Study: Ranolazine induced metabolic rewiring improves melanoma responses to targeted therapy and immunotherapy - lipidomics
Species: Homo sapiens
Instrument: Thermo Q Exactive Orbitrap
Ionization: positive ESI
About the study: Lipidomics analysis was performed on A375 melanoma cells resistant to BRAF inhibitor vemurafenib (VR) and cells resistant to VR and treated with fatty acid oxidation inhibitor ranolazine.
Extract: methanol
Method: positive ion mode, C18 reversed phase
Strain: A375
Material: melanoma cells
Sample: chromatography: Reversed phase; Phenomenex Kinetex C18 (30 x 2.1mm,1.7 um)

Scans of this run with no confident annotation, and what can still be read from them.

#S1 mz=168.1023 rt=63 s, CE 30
**HIGH [30-100%]** 109.0653 [C7H9O+ (C2H5NO lost)]	123.0805 [C8H11O+ (CH3NO lost)]	126.0917 [C7H12NO+ (C2H2O lost)]	168.1017 [precursor]
**MID [10-30%]** 81.0704 [C6H9+ (C3H5NO2 lost)]	151.0755 [C9H11O2+ (NH3 lost)]
**LOW [0-10%]** 152.8705	158.0921
-> C9H14NO2+; most likely C9H13NO2 as [M+H]+. No structure assigned.
Candidates, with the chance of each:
Azaspirodecanedione, O=C1CC2(CCCC2)CC(=O)N1 as [M+H]+ 0.48
p-Tolyl acetate, CC(=O)Oc1ccc(C)cc1 as [M+NH4]+ 0.12
o-Tolyl acetate, CC(=O)Oc1ccccc1C as [M+NH4]+ 0.04
none of these 0.36

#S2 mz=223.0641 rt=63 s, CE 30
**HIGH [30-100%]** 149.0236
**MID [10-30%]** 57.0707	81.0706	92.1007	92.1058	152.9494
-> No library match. Formula: undetermined. Low-mass fragments fit 81.0706 C6H9+, 57.0707 C4H9+. The spectrum may be mixed.

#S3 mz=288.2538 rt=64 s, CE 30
**HIGH [30-100%]** 106.0868 [C4H12NO2+ (C12H22O lost)]	116.0708 [C5H10NO2+ (C11H24O lost)]	288.2544 [precursor]
-> [M+H]+ of C16H33NO3; a weak lead is Lauryl diethanolamide, CCCCCCCCCCCC(=O)N(CCO)CCO or something close to it. A better scan would help confirm this. The spectrum may be mixed.
Candidates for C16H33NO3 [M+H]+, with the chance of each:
Lauryl diethanolamide, CCCCCCCCCCCC(=O)N(CCO)CCO 0.58
N-[2-(2-hydroxyethoxy)ethyl]dodecanamide, CCCCCCCCCCCC(=O)NCCOCCO 0.04
2-(2-aminoethoxy)ethyl dodecanoate, CCCCCCCCCCCC(=O)OCCOCCN 0.03
none of these 0.35

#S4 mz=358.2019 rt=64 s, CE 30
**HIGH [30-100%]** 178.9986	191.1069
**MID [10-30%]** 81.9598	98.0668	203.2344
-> Best ion formula, uncertain: C21H28NO4+. Some main peaks are unassigned, so the spectrum may be mixed.

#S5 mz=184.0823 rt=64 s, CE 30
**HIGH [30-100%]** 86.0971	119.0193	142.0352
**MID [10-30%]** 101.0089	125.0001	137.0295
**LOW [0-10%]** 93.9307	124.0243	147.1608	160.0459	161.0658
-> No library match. Formula: undetermined. Mass differences fit C3H6 to 142.0352.

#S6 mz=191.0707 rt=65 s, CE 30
**HIGH [30-100%]** 149.0236 [C8H5O3+ (C3H6 lost)]
**LOW [0-10%]** 92.1046	104.0931	107.0859	121.1016	152.8225
-> Composition C11H11O3+; not identified further. A better scan would help confirm this.
Candidates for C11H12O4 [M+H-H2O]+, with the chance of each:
2-propoxycarbonylbenzoic acid, CCCOC(=O)c1ccccc1C(=O)O 0.36
none of these 0.64

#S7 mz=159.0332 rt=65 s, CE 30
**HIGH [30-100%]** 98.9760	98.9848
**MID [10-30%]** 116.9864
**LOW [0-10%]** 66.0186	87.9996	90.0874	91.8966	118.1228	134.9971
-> Reads as inorganic or metal-containing ion. The spectrum may be mixed.

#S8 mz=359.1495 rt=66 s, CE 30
**HIGH [30-100%]** 91.0549 [C7H7+]
**LOW [0-10%]** 58.9898	59.0614	69.0343 [C4H5O+]	71.0342	71.0866 [C5H11+]	81.0342 [C5H5O+]	92.1036	105.0342 [C7H5O+]	140.0466	186.9888	188.9790	286.7295	303.6760
-> C20H23O6+; most likely C20H22O6 as [M+H]+. No structure assigned.
Candidates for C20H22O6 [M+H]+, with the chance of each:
OCC(O)C1OC(c2ccccc2)OC2COC(c3ccccc3)OC21 0.30
OC1COC(c2ccccc2)OC2COC(c3ccccc3)OC2C1O 0.04
OCC1OC(c2ccccc2)OC2C(CO)OC(c3ccccc3)OC12 0.03
OCC1OC(c2ccccc2)OC1C1OC(c2ccccc2)OC1CO 0.03
OCC1OC(c2ccccc2)OC(C2COC(c3ccccc3)O2)C1O 0.03
none of these 0.57

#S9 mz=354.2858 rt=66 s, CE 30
**HIGH [30-100%]** 103.0760 [C5H11O2+]
**MID [10-30%]** 59.0501 [C3H7O+]	202.9097	258.2899
**LOW [0-10%]** 62.9596
-> Best ion formula, uncertain: C17H40NO6+. A better scan would help confirm this.
Candidates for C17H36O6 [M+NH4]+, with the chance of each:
CCCCCCOCCOCCOCCOCCOCCOC 0.14
none of these 0.86

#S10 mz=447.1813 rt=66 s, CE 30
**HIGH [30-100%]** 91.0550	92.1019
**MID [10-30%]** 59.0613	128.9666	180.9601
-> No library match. Formula: undetermined. Low-mass fragments fit 91.0550 C7H7+, 59.0613 C2H7N2+. Possible markers: 91.0550 (benzyl or tropylium).

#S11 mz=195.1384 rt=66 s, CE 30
**HIGH [30-100%]** 89.0604	92.1053	109.1018 [C8H13+ (C4H6O2 lost)]	111.0805 [C7H11O+ (C5H8O lost)]	135.1169 [C10H15+ (C2H4O2 lost)]	137.0961 [C9H13O+ (C3H6O lost)]	154.1207	195.1376 [precursor]
**MID [10-30%]** 57.9742	66.9365	153.0915 [C9H13O2+ (C3H6 lost)]	161.8913	186.7802
-> C12H19O2+; most likely C12H18O2 as [M+H]+. No structure assigned. The spectrum may be mixed.
Candidates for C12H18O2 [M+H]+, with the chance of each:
C=C(C)C1CC=C(C)C(OC(C)=O)C1 0.22
none of these 0.78

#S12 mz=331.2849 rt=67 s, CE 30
**HIGH [30-100%]** 57.0708 [C4H9+]	71.0863 [C5H11+]	83.0862 [C6H11+]	84.9499	92.1007	228.1554
-> Best ion formula, uncertain: C19H39O4+.

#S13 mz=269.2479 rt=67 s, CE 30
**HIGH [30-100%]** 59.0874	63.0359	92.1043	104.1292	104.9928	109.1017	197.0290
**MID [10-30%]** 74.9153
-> Best ion formula, uncertain: C17H33O2+. A better scan would help confirm this. Some main peaks are unassigned, so the spectrum may be mixed. The spectrum may be mixed.

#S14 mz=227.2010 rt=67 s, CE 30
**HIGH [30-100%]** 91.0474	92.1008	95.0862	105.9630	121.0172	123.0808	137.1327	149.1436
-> Best ion formula, uncertain: C14H27O2+. Some main peaks are unassigned, so the spectrum may be mixed. The spectrum may be mixed.

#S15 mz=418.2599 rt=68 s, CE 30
**HIGH [30-100%]** 92.1028	135.0804 [C9H11O+]	191.1072 [C12H15O2+]	209.1177 [C12H17O3+]
-> C24H36NO5+; most likely C24H32O5 as [M+NH4]+. No structure assigned. The spectrum may be mixed.

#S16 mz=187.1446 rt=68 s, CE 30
**HIGH [30-100%]** 60.0817 [C3H10N+ (C6H9NO2 lost)]	145.0974 [C6H13N2O2+ (C3H6 lost)]
**MID [10-30%]** 98.9848	104.9927	109.0653 [C7H9O+ (C2H10N2O lost)]	127.0758 [C7H11O2+ (C2H8N2 lost)]	138.1395	140.9947
**LOW [0-10%]** 101.8722
-> Best ion formula, uncertain: C9H19N2O2+. A better scan would help confirm this. The spectrum may be mixed.

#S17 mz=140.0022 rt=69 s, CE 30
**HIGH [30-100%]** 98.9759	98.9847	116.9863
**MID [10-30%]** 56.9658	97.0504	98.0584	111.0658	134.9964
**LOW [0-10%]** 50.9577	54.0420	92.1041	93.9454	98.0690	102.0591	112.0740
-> Reads as inorganic or metal-containing ion. A better scan would help confirm this. The spectrum may be mixed.

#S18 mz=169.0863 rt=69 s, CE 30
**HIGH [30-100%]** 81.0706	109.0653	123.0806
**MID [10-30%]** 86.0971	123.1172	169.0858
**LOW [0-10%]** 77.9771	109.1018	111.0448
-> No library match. Formula: undetermined. Mass differences fit CH2O2 to 123.0806, C2H4O2 to 109.0653. Low-mass fragments fit 111.0448 C6H7O2+, 109.1018 C8H13+, 109.0653 C7H9O+, 81.0706 C6H9+. The spectrum may be mixed.

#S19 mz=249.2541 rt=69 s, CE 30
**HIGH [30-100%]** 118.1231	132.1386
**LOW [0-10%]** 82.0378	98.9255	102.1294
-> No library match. Formula: undetermined. Low-mass fragments fit 132.1386 C7H18NO+, 118.1231 C6H16NO+.
